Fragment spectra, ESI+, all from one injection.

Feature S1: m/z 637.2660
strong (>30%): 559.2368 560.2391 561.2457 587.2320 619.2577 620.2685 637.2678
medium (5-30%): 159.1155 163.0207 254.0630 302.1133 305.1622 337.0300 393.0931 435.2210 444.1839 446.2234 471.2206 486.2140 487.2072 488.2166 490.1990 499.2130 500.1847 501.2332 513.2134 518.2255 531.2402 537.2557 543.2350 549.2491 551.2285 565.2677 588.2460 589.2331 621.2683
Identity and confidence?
Best ion formula, uncertain: C33H41N4O7S+. Class: Tetrapyrroles and derivatives. Confidence 0.68. Retention time: 24.8 min.
Assigned peaks: 159.1155: C12H15+; 163.0207: C9H7OS+; 254.0630: C15H12NOS+; 302.1133: C15H16N3O4+; 393.0931: C20H15N3O6+•; 444.1839: C24H30NO5S+; 446.2234: C27H32N3OS+; 486.2140: C32H28N3O2+; 488.2166: C28H30N3O5+; 501.2332: C25H33N4O7+; 518.2255: C29H32N3O6+; 537.2557: C30H37N2O7+; 559.2368: C31H35N4O4S+ (C2H6O3 lost); 587.2320: C32H35N4O5S+ (CH6O2 lost); 619.2577: C33H39N4O6S+ (H2O lost); 637.2678: precursor
Ranked candidates for C33H40N4O7S [M+H]+: CCC1C(=O)NC(=Cc2[nH]c(C=c3[nH]c(=CC4NC(=O)C(C)C4C4CS4)c(C)c3CCC(=O)O)c(CCC(=O)O)c2C)C1=CO, p=19%; C=CC1=C(C)C(C(O)C2NC(=Cc3[nH]c(C=C4NC(=O)C(C)C4C4CS4)c(C)c3CCC(=O)O)C(CCC(=O)O)=C2C)NC1=O, p=12%; C=CC1C(=O)NC(C=c2[nH]c(=Cc3[nH]c(C=C4NC(=O)C(C)C4C(C)S)c(C)c3CCC(=O)O)c(CCC(=O)O)c2C)C1=CO, p=6%; something else, p=63%

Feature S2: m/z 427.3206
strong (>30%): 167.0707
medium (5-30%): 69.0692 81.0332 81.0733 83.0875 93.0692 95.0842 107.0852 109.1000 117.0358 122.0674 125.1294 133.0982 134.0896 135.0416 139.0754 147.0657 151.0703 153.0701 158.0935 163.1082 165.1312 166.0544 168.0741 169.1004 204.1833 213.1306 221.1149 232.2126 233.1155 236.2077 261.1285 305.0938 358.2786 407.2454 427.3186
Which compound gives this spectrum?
Best ion formula, uncertain: C28H43O3+. This scan alone may not settle the call. Retention time: 25.0 min.

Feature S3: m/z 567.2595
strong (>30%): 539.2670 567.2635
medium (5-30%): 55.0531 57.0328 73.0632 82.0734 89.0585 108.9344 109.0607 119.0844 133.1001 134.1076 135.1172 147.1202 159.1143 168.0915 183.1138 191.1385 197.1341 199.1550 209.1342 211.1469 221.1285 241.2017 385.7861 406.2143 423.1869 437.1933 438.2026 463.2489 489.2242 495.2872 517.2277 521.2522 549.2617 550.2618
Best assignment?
Small ions: 133.1001 C10H13+, 119.0844 C9H11+, 57.0328 C3H5O+. Retention time: 24.7 min.

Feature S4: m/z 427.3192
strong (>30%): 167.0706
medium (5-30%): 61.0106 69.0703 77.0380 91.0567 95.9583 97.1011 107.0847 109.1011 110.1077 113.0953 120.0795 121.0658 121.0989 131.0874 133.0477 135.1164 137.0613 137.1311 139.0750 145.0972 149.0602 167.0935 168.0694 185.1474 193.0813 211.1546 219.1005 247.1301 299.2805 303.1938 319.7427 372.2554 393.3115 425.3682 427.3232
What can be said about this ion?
Best ion formula, uncertain: C28H43O3+. Class: Prenol lipids. Confidence 0.74. Retention time: 24.8 min.
Assigned peaks: 69.0703: C5H9+; 77.0380: C6H5+; 97.1011: C7H13+; 107.0847: C8H11+; 109.1011: C8H13+; 113.0953: C7H13O+; 135.1164: C10H15+; 137.1311: C10H17+; 139.0750: C8H11O2+; 167.0706: C9H11O3+; 219.1005: C13H15O3+; 303.1938: C19H27O3+; 427.3232: precursor

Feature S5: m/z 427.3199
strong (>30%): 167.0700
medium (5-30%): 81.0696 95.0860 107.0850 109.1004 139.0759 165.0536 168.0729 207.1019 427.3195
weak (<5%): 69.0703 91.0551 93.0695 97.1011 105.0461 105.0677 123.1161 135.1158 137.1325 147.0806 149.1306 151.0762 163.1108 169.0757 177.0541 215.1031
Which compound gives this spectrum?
Tentatively CC(C)=CCCC(C)=CCCC(C)=CCCC1(C)CCc2c(C)c(C)c(O)c(O)c2O1 or a related isomer (C28H42O3, [M+H]+). Class: Prenol lipids. Confidence 0.51. Retention time: 24.8 min.
Assigned peaks: 81.0696: C6H9+; 95.0860: C7H11+; 107.0850: C8H11+; 109.1004: C8H13+; 165.0536: C9H9O3+; 167.0700: C9H11O3+; 427.3195: precursor

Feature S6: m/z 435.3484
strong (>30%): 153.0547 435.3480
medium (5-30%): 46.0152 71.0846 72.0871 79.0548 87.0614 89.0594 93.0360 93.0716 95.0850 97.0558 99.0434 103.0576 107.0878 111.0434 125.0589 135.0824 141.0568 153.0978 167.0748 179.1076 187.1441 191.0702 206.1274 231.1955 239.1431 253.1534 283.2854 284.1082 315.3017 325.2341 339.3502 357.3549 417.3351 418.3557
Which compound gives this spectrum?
Small ions: 153.0547 C8H9O3+, 95.0850 C7H11+, 89.0594 C4H9O2+, 71.0846 C5H11+. Formula candidates: C24H51O4S+, score 0.21. Retention time: 25.0 min.

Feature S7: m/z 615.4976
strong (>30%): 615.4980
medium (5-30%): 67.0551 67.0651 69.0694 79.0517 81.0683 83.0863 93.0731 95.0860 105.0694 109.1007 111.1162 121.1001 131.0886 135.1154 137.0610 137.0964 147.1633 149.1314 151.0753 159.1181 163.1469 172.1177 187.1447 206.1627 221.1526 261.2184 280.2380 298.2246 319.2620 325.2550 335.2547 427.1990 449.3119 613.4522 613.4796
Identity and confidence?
The ion is C39H67O5+. This scan alone may not settle the call. Retention time: 24.8 min.

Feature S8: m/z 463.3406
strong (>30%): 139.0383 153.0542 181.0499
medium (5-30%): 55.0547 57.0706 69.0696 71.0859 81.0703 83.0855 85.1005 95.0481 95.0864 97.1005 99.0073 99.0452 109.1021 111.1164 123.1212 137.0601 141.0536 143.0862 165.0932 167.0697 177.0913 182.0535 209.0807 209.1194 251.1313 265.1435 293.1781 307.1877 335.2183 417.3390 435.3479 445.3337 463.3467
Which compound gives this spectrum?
The ion is C28H47O5+. This scan alone may not settle the call. Confidence 0.96. Retention time: 24.9 min.
Assigned peaks: 55.0547: C4H7+; 57.0706: C4H9+; 69.0696: C5H9+; 71.0859: C5H11+; 81.0703: C6H9+; 83.0855: C6H11+; 85.1005: C6H13+; 95.0481: C6H7O+; 97.1005: C7H13+; 99.0073: C4H3O3+; 111.1164: C8H15+; 137.0601: C8H9O2+; 139.0383: C7H7O3+; 141.0536: C7H9O3+; 153.0542: C8H9O3+; 167.0697: C9H11O3+; 209.0807: C11H13O4+; 265.1435: C15H21O4+

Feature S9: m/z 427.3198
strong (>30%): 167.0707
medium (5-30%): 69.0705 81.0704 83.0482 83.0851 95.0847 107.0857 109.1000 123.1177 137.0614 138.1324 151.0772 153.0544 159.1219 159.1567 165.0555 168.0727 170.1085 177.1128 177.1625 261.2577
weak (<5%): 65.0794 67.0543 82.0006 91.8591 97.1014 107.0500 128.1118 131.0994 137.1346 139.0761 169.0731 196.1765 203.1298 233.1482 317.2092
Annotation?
Best ion formula, uncertain: C28H43O3+. Retention time: 24.8 min.

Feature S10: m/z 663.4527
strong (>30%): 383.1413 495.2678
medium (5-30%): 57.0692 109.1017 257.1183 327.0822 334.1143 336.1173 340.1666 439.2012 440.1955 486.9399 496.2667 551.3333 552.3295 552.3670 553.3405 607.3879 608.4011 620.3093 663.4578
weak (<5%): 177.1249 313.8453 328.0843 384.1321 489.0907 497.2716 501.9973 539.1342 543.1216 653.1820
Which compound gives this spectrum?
The ion is C42H64O4P+. Retention time: 24.7 min.

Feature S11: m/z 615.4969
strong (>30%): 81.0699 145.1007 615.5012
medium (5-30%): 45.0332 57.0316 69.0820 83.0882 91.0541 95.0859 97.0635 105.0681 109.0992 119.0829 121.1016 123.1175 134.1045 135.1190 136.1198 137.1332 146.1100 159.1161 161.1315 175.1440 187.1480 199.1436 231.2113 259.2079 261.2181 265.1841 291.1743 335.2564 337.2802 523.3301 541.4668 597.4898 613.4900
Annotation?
Small ions: 161.1315 C12H17+, 159.1161 C12H15+, 145.1007 C11H13+, 91.0541 C7H7+, 81.0699 C6H9+, 45.0332 C2H5O+. Retention time: 24.8 min.

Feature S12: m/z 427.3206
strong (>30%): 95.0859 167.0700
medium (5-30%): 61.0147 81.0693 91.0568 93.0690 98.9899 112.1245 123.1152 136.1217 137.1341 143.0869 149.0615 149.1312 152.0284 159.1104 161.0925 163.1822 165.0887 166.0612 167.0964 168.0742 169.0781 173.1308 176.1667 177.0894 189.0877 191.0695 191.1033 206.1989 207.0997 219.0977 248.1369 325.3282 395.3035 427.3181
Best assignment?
Best ion formula, uncertain: C28H43O3+. This scan alone may not settle the call. Confidence 0.88. Retention time: 25.0 min.
Assigned peaks: 81.0693: C6H9+; 93.0690: C7H9+; 95.0859: C7H11+; 149.1312: C11H17+; 167.0700: C9H11O3+; 173.1308: C13H17+; 177.0894: C11H13O2+; 191.0695: C11H11O3+; 427.3181: precursor

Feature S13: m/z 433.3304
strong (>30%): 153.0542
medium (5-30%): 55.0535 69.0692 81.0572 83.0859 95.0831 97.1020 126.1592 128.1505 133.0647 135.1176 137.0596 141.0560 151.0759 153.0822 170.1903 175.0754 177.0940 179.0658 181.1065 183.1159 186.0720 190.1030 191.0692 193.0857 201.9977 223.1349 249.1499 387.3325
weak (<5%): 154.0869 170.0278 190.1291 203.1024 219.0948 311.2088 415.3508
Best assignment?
Best ion formula, uncertain: C27H45O4+. Confidence 0.59. Retention time: 24.7 min.
Assigned peaks: 55.0535: C4H7+; 69.0692: C5H9+; 83.0859: C6H11+; 133.0647: C9H9O+; 137.0596: C8H9O2+; 153.0542: C8H9O3+; 175.0754: C11H11O2+; 183.1159: C14H15+; 191.0692: C11H11O3+; 193.0857: C11H13O3+

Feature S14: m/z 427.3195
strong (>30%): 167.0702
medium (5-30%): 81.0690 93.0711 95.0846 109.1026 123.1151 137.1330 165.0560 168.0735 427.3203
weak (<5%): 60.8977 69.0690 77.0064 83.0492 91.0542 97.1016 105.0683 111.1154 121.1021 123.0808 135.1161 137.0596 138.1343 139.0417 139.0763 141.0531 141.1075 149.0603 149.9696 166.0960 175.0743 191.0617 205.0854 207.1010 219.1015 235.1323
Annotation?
The ion is C28H43O3+. This scan alone may not settle the call. Confidence 0.96. Retention time: 24.8 min.
Assigned peaks: 81.0690: C6H9+; 91.0542: C7H7+; 95.0846: C7H11+; 97.1016: C7H13+; 137.0596: C8H9O2+; 167.0702: C9H11O3+; 175.0743: C11H11O2+; 235.1323: C14H19O3+; 427.3203: precursor
Ranked candidates for C28H42O3 [M+H]+: CC(C)=CCCC(C)=CCCC(C)=CCCC1(C)CCc2c(C)c(C)c(O)c(O)c2O1, p=4%; CC(C)=CCCC(C)=CCCC(C)=CCCC1(C)CCc2c(C)c(OO)cc(C)c2O1, p=3%; CC(C)=CCCC(C)=CCCC(C)=CCCC1(C)CCc2cc(OO)c(C)c(C)c2O1, p=3%; something else, p=90%

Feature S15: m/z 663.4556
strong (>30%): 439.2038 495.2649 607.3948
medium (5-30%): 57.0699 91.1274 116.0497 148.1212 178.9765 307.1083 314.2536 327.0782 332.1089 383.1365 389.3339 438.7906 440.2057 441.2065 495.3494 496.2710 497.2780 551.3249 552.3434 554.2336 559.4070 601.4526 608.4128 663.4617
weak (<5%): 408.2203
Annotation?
Mass differences fit C4H8 to 607.3948. Small ions: 116.0497 C8H6N+, 57.0699 C4H9+. Retention time: 25.0 min.

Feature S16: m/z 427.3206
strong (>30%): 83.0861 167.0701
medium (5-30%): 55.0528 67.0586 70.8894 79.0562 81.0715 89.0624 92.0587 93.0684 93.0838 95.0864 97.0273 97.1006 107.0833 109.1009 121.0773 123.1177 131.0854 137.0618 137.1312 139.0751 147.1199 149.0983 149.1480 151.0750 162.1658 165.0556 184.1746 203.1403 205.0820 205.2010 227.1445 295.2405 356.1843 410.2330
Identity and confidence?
Best ion formula, uncertain: C28H43O3+. This scan alone may not settle the call. Confidence 0.87. Retention time: 25.0 min.
Assigned peaks: 83.0861: C6H11+; 97.0273: C5H5O2+; 97.1006: C7H13+; 109.1009: C8H13+; 131.0854: C10H11+; 137.1312: C10H17+; 139.0751: C8H11O2+; 151.0750: C9H11O2+; 167.0701: C9H11O3+; 295.2405: C22H31+
Ranked candidates for C28H42O3 [M+H]+: CC(C)=CCCC(C)=CCCC(C)=CCCC1(C)CCc2c(C)c(C)c(O)c(O)c2O1, p=4%; CC(C)=CCCC(C)=CCCC(C)=CCCC1(C)CCc2c(C)c(OO)cc(C)c2O1, p=3%; CC(C)=CCCC(C)=CCCC(C)=CCCC1(C)CCc2cc(OO)c(C)c(C)c2O1, p=3%; something else, p=90%

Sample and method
Sample origin: Nepenthes x ventrata
MS platform: Bruker Daltonics maXis series
Preparation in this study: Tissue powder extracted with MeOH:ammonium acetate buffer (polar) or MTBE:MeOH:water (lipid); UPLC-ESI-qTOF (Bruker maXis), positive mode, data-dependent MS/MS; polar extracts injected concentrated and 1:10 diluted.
Sample metadata: method: concentrated injection, positive mode; time: 72 h; treatment: untreated (no prey); extract: polar (methanol buffer); material: leaf blade
Project: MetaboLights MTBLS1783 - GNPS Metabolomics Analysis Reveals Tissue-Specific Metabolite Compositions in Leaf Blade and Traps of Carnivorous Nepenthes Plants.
Keywords: GNPS Metabolomics MetaboLights
